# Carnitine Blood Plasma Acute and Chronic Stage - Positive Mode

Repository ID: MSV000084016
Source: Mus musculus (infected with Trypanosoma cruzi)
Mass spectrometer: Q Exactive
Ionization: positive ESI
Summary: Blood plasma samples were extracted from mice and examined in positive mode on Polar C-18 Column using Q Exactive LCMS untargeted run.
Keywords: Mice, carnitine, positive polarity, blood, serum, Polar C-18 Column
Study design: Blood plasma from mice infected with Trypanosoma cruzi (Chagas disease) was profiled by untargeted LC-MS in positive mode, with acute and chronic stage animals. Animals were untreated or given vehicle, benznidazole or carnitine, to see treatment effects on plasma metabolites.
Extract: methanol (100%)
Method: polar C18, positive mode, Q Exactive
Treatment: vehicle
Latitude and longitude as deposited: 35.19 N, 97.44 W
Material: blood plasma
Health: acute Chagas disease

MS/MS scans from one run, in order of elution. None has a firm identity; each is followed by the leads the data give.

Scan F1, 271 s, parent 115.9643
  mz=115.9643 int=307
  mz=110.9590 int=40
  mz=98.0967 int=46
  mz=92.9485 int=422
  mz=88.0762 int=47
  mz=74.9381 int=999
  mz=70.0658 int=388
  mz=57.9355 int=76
Reads as nickel adduct ion (NiC2H4NO+).

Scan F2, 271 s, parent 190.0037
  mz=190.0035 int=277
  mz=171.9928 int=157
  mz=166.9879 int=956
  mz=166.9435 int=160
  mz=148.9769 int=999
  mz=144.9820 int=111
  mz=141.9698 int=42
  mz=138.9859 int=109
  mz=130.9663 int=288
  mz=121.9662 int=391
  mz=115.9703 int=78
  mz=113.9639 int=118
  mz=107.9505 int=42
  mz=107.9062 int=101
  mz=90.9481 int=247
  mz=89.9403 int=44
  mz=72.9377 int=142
Reads as inorganic or metal-containing ion.

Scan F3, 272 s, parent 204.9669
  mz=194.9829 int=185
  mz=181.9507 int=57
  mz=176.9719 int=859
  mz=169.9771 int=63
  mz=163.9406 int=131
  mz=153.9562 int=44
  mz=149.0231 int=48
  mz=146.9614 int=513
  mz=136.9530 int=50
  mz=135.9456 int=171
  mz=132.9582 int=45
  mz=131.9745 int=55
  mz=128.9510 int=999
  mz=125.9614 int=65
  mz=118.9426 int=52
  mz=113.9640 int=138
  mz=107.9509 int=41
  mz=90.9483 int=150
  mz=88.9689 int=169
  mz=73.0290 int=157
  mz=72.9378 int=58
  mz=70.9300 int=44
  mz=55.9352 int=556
Reads as inorganic or metal-containing ion.

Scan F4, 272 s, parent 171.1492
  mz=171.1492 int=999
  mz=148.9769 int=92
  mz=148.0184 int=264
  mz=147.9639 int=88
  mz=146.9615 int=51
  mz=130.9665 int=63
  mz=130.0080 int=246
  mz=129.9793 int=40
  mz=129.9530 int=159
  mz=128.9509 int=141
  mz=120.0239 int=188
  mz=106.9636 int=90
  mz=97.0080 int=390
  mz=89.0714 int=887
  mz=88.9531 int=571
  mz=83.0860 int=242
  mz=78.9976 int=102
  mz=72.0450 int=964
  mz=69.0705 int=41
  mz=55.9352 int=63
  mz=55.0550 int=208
[M+H]+ of C9H18N2O; best candidate, uncertain: 3-Cyclohexyl-1,1-dimethylurea, CN(C)C(=O)NC1CCCCC1.
Structure candidates for C9H18N2O [M+H]+, most likely first: 3-Cyclohexyl-1,1-dimethylurea, CN(C)C(=O)NC1CCCCC1, p=0.51; not listed, p=0.49
Annotated peaks: 55.0550 C4H7+; 69.0705 C5H9+; 72.0450 C3H6NO+ (loss of C6H13N); 83.0860 C6H11+ (loss of C3H8N2O); 89.0714 C3H9N2O+ (loss of C6H10); 171.1492 C9H19N2O+ (precursor)

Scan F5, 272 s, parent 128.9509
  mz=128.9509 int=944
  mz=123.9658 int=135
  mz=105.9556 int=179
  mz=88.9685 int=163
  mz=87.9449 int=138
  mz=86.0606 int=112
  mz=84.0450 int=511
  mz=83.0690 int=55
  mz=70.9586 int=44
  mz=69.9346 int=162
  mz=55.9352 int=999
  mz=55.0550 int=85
Reads as inorganic or metal-containing ion.

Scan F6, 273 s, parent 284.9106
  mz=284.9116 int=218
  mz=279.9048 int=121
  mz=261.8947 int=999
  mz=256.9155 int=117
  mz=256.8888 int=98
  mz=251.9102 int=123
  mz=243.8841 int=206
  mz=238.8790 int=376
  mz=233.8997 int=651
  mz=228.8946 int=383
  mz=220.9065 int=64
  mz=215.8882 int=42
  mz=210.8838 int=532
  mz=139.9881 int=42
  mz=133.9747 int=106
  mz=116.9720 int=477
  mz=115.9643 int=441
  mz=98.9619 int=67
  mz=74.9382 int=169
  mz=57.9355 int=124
Reads as inorganic or metal-containing ion.

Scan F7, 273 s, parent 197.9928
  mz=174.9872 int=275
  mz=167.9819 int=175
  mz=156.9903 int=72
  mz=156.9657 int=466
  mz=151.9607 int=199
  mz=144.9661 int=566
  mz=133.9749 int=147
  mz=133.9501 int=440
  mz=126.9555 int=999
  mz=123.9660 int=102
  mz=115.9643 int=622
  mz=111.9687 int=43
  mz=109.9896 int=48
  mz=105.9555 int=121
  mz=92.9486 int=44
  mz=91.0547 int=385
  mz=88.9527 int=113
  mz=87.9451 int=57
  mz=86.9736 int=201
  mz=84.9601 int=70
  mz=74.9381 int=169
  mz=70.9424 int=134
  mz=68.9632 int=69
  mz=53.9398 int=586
Reads as inorganic or metal-containing ion.

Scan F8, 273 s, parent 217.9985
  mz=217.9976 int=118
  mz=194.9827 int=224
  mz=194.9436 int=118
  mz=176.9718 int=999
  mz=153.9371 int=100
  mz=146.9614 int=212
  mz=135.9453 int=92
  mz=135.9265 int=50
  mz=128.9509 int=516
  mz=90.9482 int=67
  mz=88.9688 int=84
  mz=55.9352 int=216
Reads as inorganic or metal-containing ion.

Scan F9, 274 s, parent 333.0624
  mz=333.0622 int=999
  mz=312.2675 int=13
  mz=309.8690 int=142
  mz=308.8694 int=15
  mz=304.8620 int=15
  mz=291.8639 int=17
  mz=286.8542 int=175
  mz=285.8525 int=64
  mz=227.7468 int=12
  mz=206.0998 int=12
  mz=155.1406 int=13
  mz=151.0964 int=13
Reads as inorganic or metal-containing ion.

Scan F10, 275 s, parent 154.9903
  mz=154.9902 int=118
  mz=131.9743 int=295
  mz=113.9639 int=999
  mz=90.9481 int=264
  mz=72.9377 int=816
Reads as inorganic or metal-containing ion.

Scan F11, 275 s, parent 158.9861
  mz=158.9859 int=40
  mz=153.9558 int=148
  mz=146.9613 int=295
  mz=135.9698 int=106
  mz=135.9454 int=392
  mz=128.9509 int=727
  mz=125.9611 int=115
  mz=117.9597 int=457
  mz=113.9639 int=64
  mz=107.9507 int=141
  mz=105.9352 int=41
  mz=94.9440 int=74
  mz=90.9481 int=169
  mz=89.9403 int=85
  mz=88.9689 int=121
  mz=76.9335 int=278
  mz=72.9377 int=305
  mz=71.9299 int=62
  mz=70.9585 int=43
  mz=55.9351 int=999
Reads as inorganic or metal-containing ion.

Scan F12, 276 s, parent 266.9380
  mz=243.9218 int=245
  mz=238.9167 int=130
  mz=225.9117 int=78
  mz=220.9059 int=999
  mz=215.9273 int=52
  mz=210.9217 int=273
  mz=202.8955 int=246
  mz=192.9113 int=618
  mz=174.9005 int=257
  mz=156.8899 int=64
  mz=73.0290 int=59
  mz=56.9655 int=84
Reads as inorganic or metal-containing ion.

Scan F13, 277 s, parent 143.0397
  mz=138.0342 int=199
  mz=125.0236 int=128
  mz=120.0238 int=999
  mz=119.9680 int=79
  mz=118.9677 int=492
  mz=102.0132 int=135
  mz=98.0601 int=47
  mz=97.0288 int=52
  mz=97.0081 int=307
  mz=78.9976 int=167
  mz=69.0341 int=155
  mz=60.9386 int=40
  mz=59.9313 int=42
By mass alone: 69.0341 C4H5O+. No confident formula. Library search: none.

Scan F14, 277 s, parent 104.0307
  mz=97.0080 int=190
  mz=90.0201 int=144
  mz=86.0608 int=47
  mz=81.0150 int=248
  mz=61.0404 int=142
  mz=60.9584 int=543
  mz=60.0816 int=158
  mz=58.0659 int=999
No confident formula. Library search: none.

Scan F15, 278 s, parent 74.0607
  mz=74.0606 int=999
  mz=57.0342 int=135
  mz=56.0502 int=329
Best ion formula, uncertain: C3H8NO+.
Structure candidates for C3H7NO [M+H]+, most likely first: 2-aminoprop-2-en-1-ol, C=C(N)CO, p=0.05; Propanamide, CCC(N)=O, p=0.04; N-Methylacetamide, CNC(C)=O, p=0.03; not listed, p=0.88
Annotated peaks: 56.0502 C3H6N+ (loss of H2O); 57.0342 C3H5O+ (loss of NH3); 74.0606 C3H8NO+ (precursor)
